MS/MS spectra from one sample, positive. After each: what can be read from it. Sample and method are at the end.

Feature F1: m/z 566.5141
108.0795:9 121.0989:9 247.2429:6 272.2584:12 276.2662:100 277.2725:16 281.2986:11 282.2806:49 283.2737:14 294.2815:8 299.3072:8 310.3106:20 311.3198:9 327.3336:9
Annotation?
Best ion formula, uncertain: C35H68NO4+. RT 563 s.

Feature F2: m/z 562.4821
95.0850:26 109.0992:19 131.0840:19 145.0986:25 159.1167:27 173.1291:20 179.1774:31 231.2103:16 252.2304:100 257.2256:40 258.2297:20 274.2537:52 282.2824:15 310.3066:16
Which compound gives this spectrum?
Best ion formula, uncertain: C35H64NO4+. A better scan would help confirm this. RT 535 s.

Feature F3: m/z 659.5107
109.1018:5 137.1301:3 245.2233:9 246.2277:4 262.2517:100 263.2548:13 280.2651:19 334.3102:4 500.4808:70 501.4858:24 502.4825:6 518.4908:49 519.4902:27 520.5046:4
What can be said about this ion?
Composition C36H72N2O6P+; not identified further. RT 522 s.

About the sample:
Source given for the study: Coral
Instrument: Q Exactive
This injection: material: whole coral
Title: Coral Organelles
